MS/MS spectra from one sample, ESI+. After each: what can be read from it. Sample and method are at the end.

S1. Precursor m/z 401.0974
98.9844 100 <H4O4P+>
127.0153 75 <C2H8O4P+>
201.0522 19 <C5H14O6P+>
188.0708 8
114.0915 7
155.0097 7 <C3H8O5P+>
90.0196 6
273.2047 5
204.9821 5
278.1007 5
107.1129 4
136.9650 4
Best ion formula, uncertain: C10H27O12P2+. Eluted at 185 s.
Chance of each structure for C5H13O6P [2M+H]+: 0.30 2,3-dihydroxypropyl ethyl hydrogen phosphate, CCOP(=O)(O)OCC(O)CO | 0.19 1,3-dihydroxypropan-2-yl ethyl hydrogen phosphate, CCOP(=O)(O)OC(CO)CO | 0.51 none of these

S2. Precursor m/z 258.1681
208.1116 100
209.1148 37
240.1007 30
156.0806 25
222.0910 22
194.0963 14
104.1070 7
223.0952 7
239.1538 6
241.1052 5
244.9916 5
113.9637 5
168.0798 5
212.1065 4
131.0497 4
Low-mass fragments fit 104.1070 C5H14NO+. Eluted at 431 s.

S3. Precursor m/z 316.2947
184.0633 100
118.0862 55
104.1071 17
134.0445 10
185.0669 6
Low-mass fragments fit 118.0862 C5H12NO2+, 104.1071 C5H14NO+. Eluted at 119 s.

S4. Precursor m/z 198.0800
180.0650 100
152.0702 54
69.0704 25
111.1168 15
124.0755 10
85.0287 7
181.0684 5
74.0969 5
Low-mass fragments fit 69.0704 C5H9+. Eluted at 201 s.

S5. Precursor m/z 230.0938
127.0320 100 <C5H7N2S+>
186.1058 66 <C8H16N3S+>
154.9412 56
212.9833 50
172.9524 18
60.0815 17 <C3H10N+>
109.1012 15 <C8H13+>
97.0287 15 <C5H5O2+>
184.0629 14
136.9303 12
91.0539 12 <C7H7+>
95.0859 12 <C7H11+>
157.0488 12
111.0439 11 <C6H7O2+>
97.9923 10 <C3H2N2S+•>
167.0691 10
76.1050 9
121.8619 9
Best ion formula, uncertain: C9H16N3O2S+. This scan alone may not settle the call. Eluted at 179 s.

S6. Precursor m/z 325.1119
149.0230 100 <C8H5O3+>
97.0286 89 <C5H5O2+>
85.0288 53 <C4H5O2+>
250.8796 14
98.9844 14
227.0663 13
268.8900 12
296.9218 10
57.0705 9 <C4H9+>
96.0445 9
69.0338 7 <C4H5O+>
Best ion formula, uncertain: C12H21O10+. Eluted at 165 s.
Chance of each structure for C12H20O10 [M+H]+: 0.09 OCC1OC(OC2(CO)OC3COC2C3O)C(O)C(O)C1O | 0.06 bis-fructose 2',1:2,1'-dianhydride, OCC1OC2(COC3(CO2)OC(CO)C(O)C3O)C(O)C1O | 0.04 Difructose anhydride III, OCC1OC2(COC3(CO)OC(CO)C(O)C3O2)C(O)C1O | 0.81 none of these

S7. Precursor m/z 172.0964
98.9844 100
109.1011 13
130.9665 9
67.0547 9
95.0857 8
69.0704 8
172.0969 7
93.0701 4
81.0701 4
C8H14NO3+; most likely C8H10O3 as [M+NH4]+. No structure assigned. Some main peaks are unassigned, so the spectrum may be mixed. Eluted at 183 s.

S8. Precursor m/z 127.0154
98.9846 100 <H4O4P+>
81.0704 15
109.1014 13
109.0286 4
67.0549 4
[M+H]+ of C2H7O4P, probably Ethyl dihydrogen phosphate, CCOP(=O)(O)O. Class: Organic phosphoric acids and derivatives. Eluted at 230 s.
Chance of each structure for C2H7O4P [M+H]+: 0.74 Ethyl dihydrogen phosphate, CCOP(=O)(O)O | 0.26 none of these

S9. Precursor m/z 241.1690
241.1694 100 <C16H21N2+ precursor>
182.0961 19 <C13H12N+>
183.0907 16 <C12H11N2+>
224.0551 14
223.1228 7
168.0801 6 <C12H10N+>
167.0726 5 <C12H9N+•>
103.0756 4
59.0495 2
210.1271 1 <C15H16N+>
184.0951 1
105.0334 1
121.1009 1 <C9H13+>
223.0230 1
125.0426 1
C16H21N2+; most likely C16H20N2 as [M+H]+. No structure assigned. Eluted at 451 s.
Chance of each structure for C16H20N2 [M+H]+: 0.29 Festuclavine, CC1CC2c3cccc4[nH]cc(c34)CC2N(C)C1 | 0.03 CCCN1C2CCC1c1c([nH]c3ccccc13)C2 | 0.68 none of these

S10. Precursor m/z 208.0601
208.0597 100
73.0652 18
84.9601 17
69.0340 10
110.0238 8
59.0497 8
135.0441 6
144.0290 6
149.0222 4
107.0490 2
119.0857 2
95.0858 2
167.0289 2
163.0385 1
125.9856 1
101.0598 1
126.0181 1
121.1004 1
Best ion formula, uncertain: C10H10NO4+. This scan alone may not settle the call. Eluted at 456 s.

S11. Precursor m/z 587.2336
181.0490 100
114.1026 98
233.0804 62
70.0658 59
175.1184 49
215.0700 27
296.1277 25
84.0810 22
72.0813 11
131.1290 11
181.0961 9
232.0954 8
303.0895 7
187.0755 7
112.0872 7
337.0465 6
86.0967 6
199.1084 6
Low-mass fragments fit 131.1290 C5H15N4+, 114.1026 C5H12N3+, 86.0967 C5H12N+, 84.0810 C5H10N+, 72.0813 C4H10N+, 70.0658 C4H8N+. Eluted at 461 s.

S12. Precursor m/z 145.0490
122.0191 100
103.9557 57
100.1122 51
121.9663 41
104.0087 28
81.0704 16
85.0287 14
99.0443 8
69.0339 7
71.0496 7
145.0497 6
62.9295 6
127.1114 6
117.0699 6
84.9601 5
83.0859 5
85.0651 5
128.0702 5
The ion is C6H9O4+. Some main peaks are unassigned, so the spectrum may be mixed. Eluted at 455 s.

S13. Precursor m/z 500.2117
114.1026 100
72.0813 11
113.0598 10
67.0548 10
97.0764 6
Low-mass fragments fit 114.1026 C5H12N3+, 113.0598 C6H9O2+, 97.0764 C5H9N2+, 72.0813 C4H10N+, 67.0548 C5H7+. Eluted at 454 s.

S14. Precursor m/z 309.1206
250.0831 100 <C14H13NNaO2+>
309.1198 72 <C16H18N2NaO3+ precursor>
228.0644 54 <C13H10NO3+>
222.0882 39 <C13H13NNaO+>
277.0638 24
290.8891 23
239.0887 12
256.0607 11
129.1017 7 <C6H13N2O+>
110.0213 7 <C3H5NNaO2+>
133.1012 6 <C10H13+>
113.9336 6
291.1102 6 <C16H16N2NaO2+>
86.0969 6 <C5H12N+>
279.2029 6
161.9982 6
177.9124 6
71.0497 5 <C4H7O+>
C16H18N2NaO3+; most likely C16H18N2O3 as [M+Na]+. No structure assigned. This ion alone may not settle the call. Eluted at 452 s.

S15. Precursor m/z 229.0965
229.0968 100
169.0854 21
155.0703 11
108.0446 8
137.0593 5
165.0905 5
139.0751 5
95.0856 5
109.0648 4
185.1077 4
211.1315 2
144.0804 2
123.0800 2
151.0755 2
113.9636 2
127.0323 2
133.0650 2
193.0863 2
Losses from the precursor: CO2 to 185.1077. Low-mass fragments fit 144.0804 C10H10N+, 109.0648 C7H9O+, 108.0446 C6H6NO+, 95.0856 C7H11+. Eluted at 451 s.

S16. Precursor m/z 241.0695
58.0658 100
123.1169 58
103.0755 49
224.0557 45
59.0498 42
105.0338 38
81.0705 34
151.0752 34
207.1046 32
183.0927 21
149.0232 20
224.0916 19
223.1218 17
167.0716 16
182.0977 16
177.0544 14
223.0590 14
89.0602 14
The ion is C11H13O6+. This scan alone may not settle the call. Eluted at 457 s.

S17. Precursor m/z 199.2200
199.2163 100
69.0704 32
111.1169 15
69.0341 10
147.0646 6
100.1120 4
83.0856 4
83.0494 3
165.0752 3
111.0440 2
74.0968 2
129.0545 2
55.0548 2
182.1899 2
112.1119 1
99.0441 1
Unknown. Eluted at 129 s.

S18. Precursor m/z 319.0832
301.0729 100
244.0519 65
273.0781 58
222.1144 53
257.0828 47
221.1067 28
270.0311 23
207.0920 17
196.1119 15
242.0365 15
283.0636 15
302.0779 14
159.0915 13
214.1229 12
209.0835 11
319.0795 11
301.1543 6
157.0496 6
Losses from the precursor: H2O to 301.0729, CH2O2 to 273.0781, C2H5NO2 to 244.0519. Candidate ion formulas, none certain: C16H16ClN2O3+ (91% of fragment height); C15H16N2O4P+ (91% of fragment height). If right, neutral C16H15ClN2O3, [M+H]+. If C16H16ClN2O3+: peaks explained: 301.0729 C16H14ClN2O2+, 283.0636 C16H12ClN2O+, 273.0781 C15H14ClN2O+, 270.0311 C15H9ClNO2+, 257.0828 C15H14ClN2+, 244.0519 C14H11ClNO+, 242.0365 C14H9ClNO+, 221.1067 C15H13N2+, 214.1229 C14H16NO+, 207.0920 C14H11N2+, 196.1119 C14H14N+, 159.0915 C10H11N2+. Eluted at 452 s.

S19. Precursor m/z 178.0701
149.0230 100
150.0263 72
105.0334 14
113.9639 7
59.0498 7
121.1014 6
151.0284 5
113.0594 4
Best ion formula, uncertain: C6H12NO5+. Some main peaks are unassigned, so the spectrum may be mixed. Eluted at 135 s.

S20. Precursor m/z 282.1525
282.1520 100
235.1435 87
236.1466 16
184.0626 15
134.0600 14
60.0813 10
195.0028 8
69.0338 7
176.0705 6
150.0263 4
Low-mass fragments fit 69.0338 C4H5O+, 60.0813 C3H10N+. Eluted at 144 s.

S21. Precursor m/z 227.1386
84.0812 100 <C5H10N+>
227.1390 41 <C11H19N2O3+ precursor>
118.0862 18 <C5H12NO2+>
96.0446 14 <C5H6NO+>
180.1012 6 <C10H14NO2+>
85.0650 5 <C5H9O+>
170.0812 4 <C8H12NO3+>
Best ion formula, uncertain: C11H19N2O3+. Eluted at 92 s.
Chance of each structure for C11H18N2O3 [M+H]+: 0.12 CC1(O)CC(NN2CCCCC2)=C(O)C1=O | 0.88 none of these

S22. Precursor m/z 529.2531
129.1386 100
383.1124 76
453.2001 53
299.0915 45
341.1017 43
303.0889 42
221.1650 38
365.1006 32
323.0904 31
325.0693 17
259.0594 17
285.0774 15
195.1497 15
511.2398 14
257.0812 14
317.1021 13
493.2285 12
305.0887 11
Low-mass fragments fit 129.1386 C7H17N2+. Eluted at 454 s.

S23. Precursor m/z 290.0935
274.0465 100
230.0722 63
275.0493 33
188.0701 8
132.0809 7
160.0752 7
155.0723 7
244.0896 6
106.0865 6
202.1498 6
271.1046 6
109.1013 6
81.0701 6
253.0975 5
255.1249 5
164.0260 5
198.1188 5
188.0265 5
Losses from the precursor: C2H4O2 to 230.0722. Low-mass fragments fit 132.0809 C9H10N+, 109.1013 C8H13+, 81.0701 C6H9+. Eluted at 481 s.

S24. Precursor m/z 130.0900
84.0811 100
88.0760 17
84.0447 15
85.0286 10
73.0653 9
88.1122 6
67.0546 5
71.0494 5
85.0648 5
Not annotated. Eluted at 294 s.

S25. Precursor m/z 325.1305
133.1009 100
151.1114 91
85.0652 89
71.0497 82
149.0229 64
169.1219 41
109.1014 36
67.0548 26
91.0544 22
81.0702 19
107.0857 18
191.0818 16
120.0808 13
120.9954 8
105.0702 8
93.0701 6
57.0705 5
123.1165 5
Candidate ion formulas, none certain: C15H22N2O4P+ (98% of fragment height). If right, neutral C15H21N2O4P, [M+H]+. If C15H22N2O4P+: fragment formulas: 151.1114 C10H15O+, 133.1009 C10H13+, 123.1165 C9H15+, 120.0808 C8H10N+, 109.1014 C8H13+, 107.0857 C8H11+, 105.0702 C8H9+, 93.0701 C7H9+, 91.0544 C7H7+, 85.0652 C5H9O+, 81.0702 C6H9+, 71.0497 C4H7O+, 67.0548 C5H7+, 57.0705 C4H9+. Eluted at 440 s.

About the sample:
The study covers: Bacteria, Fungi
MS platform: Q Exactive Plus
Setting: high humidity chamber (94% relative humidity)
Material: building material coupon swab
Project: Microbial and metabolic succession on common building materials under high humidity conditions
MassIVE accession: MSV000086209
